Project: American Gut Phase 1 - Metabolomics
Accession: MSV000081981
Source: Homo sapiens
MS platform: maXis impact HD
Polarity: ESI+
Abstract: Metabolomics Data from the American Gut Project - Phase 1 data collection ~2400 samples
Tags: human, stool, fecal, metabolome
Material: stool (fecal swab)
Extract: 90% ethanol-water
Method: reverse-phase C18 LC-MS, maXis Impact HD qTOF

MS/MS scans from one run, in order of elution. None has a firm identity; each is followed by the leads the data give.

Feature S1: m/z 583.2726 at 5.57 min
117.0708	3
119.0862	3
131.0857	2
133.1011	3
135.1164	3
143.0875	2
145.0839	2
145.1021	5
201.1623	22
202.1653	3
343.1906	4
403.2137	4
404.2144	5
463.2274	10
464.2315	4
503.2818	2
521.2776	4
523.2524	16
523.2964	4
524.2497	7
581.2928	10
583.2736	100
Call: Ion formula probably C27H44NaO12+. This scan alone may not settle the call.

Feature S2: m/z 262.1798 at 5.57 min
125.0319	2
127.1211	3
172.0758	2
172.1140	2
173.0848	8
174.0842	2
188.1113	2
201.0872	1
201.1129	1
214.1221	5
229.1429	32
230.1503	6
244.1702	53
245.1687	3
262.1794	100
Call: The ion is C16H24NO2+. This scan alone may not settle the call. Estimated probability 0.94.
Peaks: 214.1221 = C14H16NO+ (C2H8O lost) | 244.1702 = C16H22NO+ (H2O lost) | 262.1794 = precursor

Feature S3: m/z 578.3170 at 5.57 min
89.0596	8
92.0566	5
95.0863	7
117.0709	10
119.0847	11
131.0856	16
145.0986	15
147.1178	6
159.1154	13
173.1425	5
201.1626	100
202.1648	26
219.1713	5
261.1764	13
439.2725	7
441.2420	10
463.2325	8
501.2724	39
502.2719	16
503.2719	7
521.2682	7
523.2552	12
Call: Ion formula probably C27H48NO12+. This scan alone may not settle the call.

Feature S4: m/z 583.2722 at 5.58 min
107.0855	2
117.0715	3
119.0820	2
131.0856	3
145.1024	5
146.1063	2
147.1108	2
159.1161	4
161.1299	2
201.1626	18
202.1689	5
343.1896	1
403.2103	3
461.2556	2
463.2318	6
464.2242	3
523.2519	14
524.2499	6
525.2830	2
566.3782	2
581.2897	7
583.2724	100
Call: Likely formula C27H44O12 ([M+Na]+, ion C27H44NaO12+).

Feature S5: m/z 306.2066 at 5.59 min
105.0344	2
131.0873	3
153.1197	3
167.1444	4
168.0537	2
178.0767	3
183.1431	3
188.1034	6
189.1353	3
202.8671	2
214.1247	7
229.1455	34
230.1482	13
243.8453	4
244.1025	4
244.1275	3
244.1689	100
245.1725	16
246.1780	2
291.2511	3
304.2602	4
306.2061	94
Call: Likely formula C18H27NO3 ([M+H]+, ion C18H28NO3+). This scan alone may not settle the call. Estimated probability 0.82.
Possible structures for C18H27NO3 [M+H]+ (probability): 0.38 Droxypropine, CCC(=O)C1(c2ccccc2)CCN(CCOCCO)CC1 | 0.62 something else
Peaks: 229.1455 = C15H19NO+• | 244.1689 = C16H22NO+ (C2H6O2 lost) | 306.2061 = precursor

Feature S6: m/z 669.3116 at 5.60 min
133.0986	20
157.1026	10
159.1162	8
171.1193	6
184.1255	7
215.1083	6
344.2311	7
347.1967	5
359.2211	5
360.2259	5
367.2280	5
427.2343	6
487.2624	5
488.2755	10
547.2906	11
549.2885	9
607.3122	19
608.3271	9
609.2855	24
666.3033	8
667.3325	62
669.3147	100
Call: Small ions: 159.1162 C12H15+.

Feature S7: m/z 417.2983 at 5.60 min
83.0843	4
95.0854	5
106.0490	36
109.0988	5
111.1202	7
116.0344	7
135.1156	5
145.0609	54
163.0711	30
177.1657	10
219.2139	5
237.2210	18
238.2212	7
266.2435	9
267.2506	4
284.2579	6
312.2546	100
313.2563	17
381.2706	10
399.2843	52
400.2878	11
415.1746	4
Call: Small ions: 145.0609 C5H9N2O3+, 116.0344 C4H6NO3+.

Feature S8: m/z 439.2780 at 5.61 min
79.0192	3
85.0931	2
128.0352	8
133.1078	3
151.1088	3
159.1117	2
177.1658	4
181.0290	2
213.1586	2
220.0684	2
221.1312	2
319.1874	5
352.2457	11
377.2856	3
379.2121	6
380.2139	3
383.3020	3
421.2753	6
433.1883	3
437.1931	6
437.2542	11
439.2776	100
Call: Ion formula probably C21H40N2NaO6+. Another ion of the same compound would help confirm this.

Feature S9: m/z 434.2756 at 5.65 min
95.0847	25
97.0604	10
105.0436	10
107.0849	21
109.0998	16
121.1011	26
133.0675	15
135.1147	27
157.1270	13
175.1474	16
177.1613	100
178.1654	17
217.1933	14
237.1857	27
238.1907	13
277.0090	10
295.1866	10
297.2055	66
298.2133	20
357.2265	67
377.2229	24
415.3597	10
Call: The ion is C21H40NO8+. This scan alone may not settle the call.

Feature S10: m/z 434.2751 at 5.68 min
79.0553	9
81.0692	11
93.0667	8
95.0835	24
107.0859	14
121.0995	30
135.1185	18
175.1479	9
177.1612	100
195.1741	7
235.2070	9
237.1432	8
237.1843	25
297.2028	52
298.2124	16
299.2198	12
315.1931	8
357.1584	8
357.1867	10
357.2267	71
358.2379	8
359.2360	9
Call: Ion formula probably C21H40NO8+. This scan alone may not settle the call. Some main peaks are unassigned, so the spectrum may be mixed.

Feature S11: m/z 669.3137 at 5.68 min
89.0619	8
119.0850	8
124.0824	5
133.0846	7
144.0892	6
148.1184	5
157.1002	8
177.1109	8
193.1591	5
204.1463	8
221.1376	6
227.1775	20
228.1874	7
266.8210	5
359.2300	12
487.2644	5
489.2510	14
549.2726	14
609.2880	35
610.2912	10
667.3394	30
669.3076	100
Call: Neutral losses: C6H12O6 to 489.2510. Small ions: 119.0850 C9H11+.

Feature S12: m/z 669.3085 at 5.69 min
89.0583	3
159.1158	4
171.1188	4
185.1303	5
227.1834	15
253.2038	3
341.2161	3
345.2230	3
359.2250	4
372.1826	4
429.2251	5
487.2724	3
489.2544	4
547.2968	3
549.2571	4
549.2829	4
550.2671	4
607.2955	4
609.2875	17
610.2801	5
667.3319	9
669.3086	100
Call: Ion formula probably C31H50NaO14+. This scan alone may not settle the call.

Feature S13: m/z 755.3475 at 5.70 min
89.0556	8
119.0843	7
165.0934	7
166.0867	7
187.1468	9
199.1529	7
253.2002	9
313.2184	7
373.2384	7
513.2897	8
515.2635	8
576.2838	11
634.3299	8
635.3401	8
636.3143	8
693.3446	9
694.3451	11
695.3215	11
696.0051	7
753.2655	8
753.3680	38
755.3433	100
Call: Ion formula probably C35H56NaO16+. Another ion of the same compound would help confirm this.

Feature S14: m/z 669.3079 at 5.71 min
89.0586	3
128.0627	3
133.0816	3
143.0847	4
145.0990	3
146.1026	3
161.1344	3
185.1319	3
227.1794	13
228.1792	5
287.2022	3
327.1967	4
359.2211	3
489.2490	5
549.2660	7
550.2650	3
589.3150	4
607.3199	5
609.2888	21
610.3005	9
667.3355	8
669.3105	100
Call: Ion formula probably C31H50NaO14+. Estimated probability 0.71.
Peaks: 128.0627 = C10H8+• | 143.0847 = C11H11+ | 185.1319 = C14H17+ | 227.1794 = C17H23+ | 359.2211 = C22H31O4+ | 549.2660 = C27H42NaO10+ | 609.2888 = C29H46NaO12+ (C2H4O2 lost) | 610.3005 = C31H46O12+• | 669.3105 = precursor

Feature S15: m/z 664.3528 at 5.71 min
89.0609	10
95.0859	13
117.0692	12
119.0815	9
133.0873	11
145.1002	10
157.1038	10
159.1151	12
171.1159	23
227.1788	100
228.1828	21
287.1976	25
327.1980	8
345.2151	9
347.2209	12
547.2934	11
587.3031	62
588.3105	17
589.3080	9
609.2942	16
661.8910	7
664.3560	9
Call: Ion formula probably C31H54NO14+. Another ion of the same compound would help confirm this.

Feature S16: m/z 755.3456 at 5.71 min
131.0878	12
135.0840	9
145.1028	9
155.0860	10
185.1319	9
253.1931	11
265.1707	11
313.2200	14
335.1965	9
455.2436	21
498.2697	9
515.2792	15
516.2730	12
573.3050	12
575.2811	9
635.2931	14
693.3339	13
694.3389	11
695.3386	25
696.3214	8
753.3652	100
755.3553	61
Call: Small ions: 155.0860 C12H11+.

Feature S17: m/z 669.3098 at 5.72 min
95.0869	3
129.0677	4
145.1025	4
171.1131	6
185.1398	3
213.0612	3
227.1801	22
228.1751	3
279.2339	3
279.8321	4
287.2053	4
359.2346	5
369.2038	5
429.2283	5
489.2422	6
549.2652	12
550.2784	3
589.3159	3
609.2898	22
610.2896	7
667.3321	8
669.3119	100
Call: Ion formula probably C31H50NaO14+. This scan alone may not settle the call. Estimated probability 0.81.
Peaks: 213.0612 = C6H13O8+ | 227.1801 = C17H23+ | 369.2038 = C21H30NaO4+ | 549.2652 = C27H42NaO10+ | 550.2784 = C29H42O10+• | 669.3119 = precursor

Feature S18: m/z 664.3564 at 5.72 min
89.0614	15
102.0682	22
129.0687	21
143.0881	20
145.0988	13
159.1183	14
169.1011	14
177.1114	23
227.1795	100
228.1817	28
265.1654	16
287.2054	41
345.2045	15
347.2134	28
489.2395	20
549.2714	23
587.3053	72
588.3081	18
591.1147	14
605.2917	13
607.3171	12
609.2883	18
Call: Ion formula probably C31H54NO14+. Another ion of the same compound would help confirm this.

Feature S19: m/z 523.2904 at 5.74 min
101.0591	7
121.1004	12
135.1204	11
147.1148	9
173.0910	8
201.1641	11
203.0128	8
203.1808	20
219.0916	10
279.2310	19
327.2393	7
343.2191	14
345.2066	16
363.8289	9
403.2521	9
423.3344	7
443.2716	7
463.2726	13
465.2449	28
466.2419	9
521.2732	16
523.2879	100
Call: Ion formula probably C28H43O9+. This scan alone may not settle the call.

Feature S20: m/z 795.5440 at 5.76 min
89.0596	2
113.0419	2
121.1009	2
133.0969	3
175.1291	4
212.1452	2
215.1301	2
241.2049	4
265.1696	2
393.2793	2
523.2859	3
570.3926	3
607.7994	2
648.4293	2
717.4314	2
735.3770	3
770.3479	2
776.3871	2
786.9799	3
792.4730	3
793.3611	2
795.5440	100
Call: Ion formula probably C39H80NaO14+. Another ion of the same compound would help confirm this.

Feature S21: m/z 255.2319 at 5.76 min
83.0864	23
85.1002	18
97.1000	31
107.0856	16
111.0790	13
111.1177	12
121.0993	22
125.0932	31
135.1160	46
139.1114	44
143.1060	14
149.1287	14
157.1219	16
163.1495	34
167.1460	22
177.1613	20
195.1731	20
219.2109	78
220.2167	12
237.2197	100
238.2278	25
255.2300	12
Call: The ion is C16H31O2+.

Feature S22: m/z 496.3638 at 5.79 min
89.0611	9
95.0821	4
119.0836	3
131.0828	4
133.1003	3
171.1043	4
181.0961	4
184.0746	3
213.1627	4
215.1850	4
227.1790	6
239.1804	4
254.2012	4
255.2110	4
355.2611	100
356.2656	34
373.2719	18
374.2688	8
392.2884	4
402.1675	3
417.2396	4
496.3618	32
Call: Ion formula probably C28H50NO6+. Some main peaks are unassigned, so the spectrum may be mixed.
